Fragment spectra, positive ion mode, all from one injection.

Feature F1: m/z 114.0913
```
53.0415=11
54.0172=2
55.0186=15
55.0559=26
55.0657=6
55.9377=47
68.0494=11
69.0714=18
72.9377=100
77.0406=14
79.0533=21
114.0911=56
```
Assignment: The ion is C6H12NO+. This scan alone may not settle the call. Much of the strong signal is not assigned to this ion. It comes off at 203 s.

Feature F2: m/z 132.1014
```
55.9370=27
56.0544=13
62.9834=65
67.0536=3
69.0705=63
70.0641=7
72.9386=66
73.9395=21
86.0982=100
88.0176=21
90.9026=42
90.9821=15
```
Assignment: The ion is C6H14NO2+. Much of the strong signal is not assigned to this ion. It comes off at 203 s.

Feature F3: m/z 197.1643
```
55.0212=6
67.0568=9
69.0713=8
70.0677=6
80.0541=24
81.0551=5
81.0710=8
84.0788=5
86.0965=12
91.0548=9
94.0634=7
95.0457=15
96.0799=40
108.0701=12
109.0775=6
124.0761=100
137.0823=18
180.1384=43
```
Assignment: Ion formula probably C11H21N2O+. The call may need more than this one scan. It comes off at 203 s.
Peak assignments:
81.0710 C6H9+ (C5H12N2O lost)
86.0965 C5H12N+ (C6H9NO lost)
91.0548 C7H7+ (C4H14N2O lost)
96.0799 C6H10N+ (C5H11NO lost)
124.0761 C7H10NO+ (C4H11N lost)
180.1384 C11H18NO+ (NH3 lost)

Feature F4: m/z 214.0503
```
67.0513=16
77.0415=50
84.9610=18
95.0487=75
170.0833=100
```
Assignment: The ion is C7H13NNaO3S+. Another ion of the same compound would help confirm this. It comes off at 203 s.
Peak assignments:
77.0415 C3H9S+ (C4H4NNaO3 lost)
95.0487 C6H7O+ (CH6NNaO2S lost)

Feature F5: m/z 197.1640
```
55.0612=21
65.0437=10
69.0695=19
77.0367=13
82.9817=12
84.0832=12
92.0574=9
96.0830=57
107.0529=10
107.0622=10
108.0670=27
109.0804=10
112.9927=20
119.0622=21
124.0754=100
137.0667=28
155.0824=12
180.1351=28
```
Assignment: Ion formula probably C11H21N2O+. Much of the strong signal is not assigned to this ion. It comes off at 204 s.

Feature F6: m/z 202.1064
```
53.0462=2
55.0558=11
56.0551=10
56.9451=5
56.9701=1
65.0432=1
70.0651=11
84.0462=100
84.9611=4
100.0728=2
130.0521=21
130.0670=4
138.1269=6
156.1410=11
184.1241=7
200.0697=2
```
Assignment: Ion formula probably C9H16NO4+. This scan alone may not settle the call. Much of the strong signal is not assigned to this ion. It comes off at 205 s.

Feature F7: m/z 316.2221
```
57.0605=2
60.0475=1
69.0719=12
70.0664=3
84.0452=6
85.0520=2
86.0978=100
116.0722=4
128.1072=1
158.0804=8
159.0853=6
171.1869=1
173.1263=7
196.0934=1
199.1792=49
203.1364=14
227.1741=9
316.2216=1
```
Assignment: The ion is C15H30N3O4+. This scan alone may not settle the call. It comes off at 210 s.

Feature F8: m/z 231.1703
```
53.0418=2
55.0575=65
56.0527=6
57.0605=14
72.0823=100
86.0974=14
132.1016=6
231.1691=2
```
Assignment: Ion formula probably C11H23N2O3+. The call may need more than this one scan. Much of the strong signal is not assigned to this ion. It comes off at 211 s.

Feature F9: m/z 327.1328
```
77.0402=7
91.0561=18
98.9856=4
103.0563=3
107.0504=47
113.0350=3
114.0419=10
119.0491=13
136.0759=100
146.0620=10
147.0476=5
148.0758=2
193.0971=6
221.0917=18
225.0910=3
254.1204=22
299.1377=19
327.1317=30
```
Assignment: Likely O=C1NC(Cc2ccc(O)cc2)C(=O)NC1Cc1ccc(O)cc1 or a close isomer (C18H18N2O4, [M+H]+). It comes off at 214 s.
Ranked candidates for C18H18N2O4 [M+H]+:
O=C1NC(Cc2ccc(O)cc2)C(=O)NC1Cc1ccc(O)cc1: 0.77
not listed: 0.23
Peak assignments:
107.0504 C7H7O+
119.0491 C8H7O+
136.0759 C8H10NO+ (C10H9NO3 lost)
193.0971 C10H13N2O2+ (C8H6O2 lost)
221.0917 C11H13N2O3+ (C7H6O lost)
299.1377 C17H19N2O3+ (CO lost)
327.1317 precursor

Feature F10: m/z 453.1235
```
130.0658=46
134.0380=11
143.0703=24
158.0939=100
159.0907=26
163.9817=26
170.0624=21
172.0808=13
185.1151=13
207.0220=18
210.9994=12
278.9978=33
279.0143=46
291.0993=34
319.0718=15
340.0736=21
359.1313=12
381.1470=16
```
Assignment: Low-mass fragments fit 130.0658 C9H8N+. Often a marker: 130.0658 (indole methylene); isomers are possible. It comes off at 214 s.

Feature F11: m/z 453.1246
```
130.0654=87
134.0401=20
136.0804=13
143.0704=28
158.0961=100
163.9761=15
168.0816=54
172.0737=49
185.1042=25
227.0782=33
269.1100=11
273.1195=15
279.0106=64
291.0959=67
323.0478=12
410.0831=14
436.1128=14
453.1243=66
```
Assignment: Low-mass fragments fit 158.0961 C11H12N+, 130.0654 C9H8N+. Often a marker: 130.0654 (indole methylene); isomers are possible. It comes off at 215 s.

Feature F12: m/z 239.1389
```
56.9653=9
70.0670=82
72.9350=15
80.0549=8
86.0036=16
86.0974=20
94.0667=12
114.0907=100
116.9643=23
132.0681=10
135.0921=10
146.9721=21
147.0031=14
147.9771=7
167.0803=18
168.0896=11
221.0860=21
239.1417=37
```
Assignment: Likely formula C12H18N2O3 ([M+H]+, ion C12H19N2O3+). It comes off at 218 s.

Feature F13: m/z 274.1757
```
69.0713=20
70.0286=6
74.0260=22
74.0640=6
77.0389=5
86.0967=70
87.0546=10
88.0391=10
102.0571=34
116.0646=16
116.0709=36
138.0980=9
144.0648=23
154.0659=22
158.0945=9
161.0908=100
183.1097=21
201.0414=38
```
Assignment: Likely formula C12H23N3O4 ([M+H]+, ion C12H24N3O4+). It comes off at 218 s.

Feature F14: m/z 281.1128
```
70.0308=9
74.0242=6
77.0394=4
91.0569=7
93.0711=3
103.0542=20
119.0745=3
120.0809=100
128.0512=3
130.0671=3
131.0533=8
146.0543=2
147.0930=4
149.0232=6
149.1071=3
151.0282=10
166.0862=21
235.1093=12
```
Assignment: Tentatively beta-aspartyl-phenylalanine, NC(CC(=O)NC(Cc1ccccc1)C(=O)O)C(=O)O (C13H16N2O5, [M+H]+). It comes off at 218 s.
Ranked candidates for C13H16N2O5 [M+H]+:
beta-aspartyl-phenylalanine, NC(CC(=O)NC(Cc1ccccc1)C(=O)O)C(=O)O: 0.51
Asp-Phe, NC(CC(=O)O)C(=O)NC(Cc1ccccc1)C(=O)O: 0.06
not listed: 0.43
Peak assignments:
74.0242 C2H4NO2+
103.0542 C8H7+ (C5H10N2O5 lost)
120.0809 C8H10N+ (C5H7NO5 lost)
147.0930 C9H11N2+ (C4H6O5 lost)
149.0232 C8H5O3+ (C5H12N2O2 lost)
166.0862 C9H12NO2+ (C4H5NO3 lost)
235.1093 C12H15N2O3+ (CH2O2 lost)

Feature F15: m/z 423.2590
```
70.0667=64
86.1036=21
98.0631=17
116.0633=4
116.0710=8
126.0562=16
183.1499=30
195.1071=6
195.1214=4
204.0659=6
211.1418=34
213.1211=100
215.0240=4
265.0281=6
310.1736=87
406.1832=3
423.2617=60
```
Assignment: Likely formula C21H34N4O5 ([M+H]+, ion C21H35N4O5+). It comes off at 218 s.

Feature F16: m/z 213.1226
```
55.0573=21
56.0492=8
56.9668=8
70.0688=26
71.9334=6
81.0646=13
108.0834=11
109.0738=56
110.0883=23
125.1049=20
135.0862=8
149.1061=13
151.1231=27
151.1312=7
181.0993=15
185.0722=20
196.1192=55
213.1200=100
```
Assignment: Mass differences fit CH2O2 + H2O to 149.1061. Low-mass fragments fit 151.1231 C9H15N2+, 56.0492 C3H6N+. It comes off at 219 s.

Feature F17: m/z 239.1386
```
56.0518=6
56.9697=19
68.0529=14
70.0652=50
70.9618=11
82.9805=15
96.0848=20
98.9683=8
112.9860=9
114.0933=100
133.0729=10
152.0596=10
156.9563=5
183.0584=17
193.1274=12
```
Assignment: Ion formula probably C12H19N2O3+. This scan alone may not settle the call. Much of the strong signal is not assigned to this ion. It comes off at 219 s.

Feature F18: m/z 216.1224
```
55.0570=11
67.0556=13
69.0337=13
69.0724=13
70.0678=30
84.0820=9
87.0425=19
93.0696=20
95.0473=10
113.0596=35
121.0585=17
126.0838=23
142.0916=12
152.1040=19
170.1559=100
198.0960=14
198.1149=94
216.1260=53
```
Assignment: Low-mass fragments fit 93.0696 C7H9+, 84.0820 C5H10N+. It comes off at 220 s.

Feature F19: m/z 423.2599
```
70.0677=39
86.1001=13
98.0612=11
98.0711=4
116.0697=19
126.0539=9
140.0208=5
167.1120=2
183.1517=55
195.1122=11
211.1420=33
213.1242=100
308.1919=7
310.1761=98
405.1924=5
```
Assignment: Low-mass fragments fit 116.0697 C5H10NO2+, 98.0612 C5H8NO+. It comes off at 221 s.

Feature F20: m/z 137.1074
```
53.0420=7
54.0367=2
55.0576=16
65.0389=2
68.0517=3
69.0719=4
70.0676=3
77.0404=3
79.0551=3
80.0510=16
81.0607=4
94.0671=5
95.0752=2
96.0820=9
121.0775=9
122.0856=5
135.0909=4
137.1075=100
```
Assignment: The ion is C8H13N2+. This scan alone may not settle the call. It comes off at 222 s.

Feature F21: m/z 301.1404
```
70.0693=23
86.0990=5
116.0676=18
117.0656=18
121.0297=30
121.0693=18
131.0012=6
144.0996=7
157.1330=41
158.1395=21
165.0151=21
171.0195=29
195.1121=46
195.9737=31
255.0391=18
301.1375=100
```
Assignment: Low-mass fragments fit 117.0656 C4H9N2O2+. It comes off at 222 s.

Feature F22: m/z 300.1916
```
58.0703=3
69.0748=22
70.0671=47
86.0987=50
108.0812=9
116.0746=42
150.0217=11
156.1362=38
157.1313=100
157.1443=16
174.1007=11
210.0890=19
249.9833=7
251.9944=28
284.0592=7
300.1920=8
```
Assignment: Likely formula C14H25N3O4 ([M+H]+, ion C14H26N3O4+). Much of the strong signal is not assigned to this ion. It comes off at 223 s.

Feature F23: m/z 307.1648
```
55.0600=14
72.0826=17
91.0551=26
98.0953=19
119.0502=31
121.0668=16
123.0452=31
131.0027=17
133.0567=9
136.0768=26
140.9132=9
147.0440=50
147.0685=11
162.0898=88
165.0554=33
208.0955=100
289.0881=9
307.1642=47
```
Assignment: Low-mass fragments fit 136.0768 C8H10NO+, 123.0452 C7H7O2+, 91.0551 C7H7+. Often a marker: 136.0768 (tyrosine immonium), 91.0551 (benzyl or tropylium); isomers are possible. It comes off at 223 s.

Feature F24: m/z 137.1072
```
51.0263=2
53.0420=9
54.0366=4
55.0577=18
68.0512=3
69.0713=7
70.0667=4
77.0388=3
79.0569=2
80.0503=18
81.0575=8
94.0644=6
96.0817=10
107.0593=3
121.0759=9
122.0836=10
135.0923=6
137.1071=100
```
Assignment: The ion is C8H13N2+. It comes off at 224 s.
Peak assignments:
77.0388 C6H5+ (C2H8N2 lost)
80.0503 C5H6N+ (C3H7N lost)
94.0644 C6H8N+ (C2H5N lost)
96.0817 C6H10N+ (C2H3N lost)
121.0759 C7H9N2+ (CH4 lost)
122.0836 C7H10N2+•
137.1071 precursor

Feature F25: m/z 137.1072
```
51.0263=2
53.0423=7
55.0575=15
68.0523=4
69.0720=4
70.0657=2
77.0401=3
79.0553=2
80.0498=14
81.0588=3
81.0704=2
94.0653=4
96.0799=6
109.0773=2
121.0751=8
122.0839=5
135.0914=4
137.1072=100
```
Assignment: The ion is C8H13N2+. It comes off at 226 s.
Peak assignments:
70.0657 C4H8N+ (C4H5N lost)
79.0553 C6H7+ (C2H6N2 lost)
80.0498 C5H6N+ (C3H7N lost)
81.0704 C6H9+ (C2H4N2 lost)
94.0653 C6H8N+ (C2H5N lost)
96.0799 C6H10N+ (C2H3N lost)
109.0773 C6H9N2+ (C2H4 lost)
121.0751 C7H9N2+ (CH4 lost)
122.0839 C7H10N2+•
137.1072 precursor

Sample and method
Source given for the study: vinegar
Acquired on: Agilent 5977B,  TripleTOF5600
Material: commercial vinegar
Dataset: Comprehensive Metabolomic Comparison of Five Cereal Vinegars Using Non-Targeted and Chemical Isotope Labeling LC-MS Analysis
Keywords: GC-MS, LC-MS
Repository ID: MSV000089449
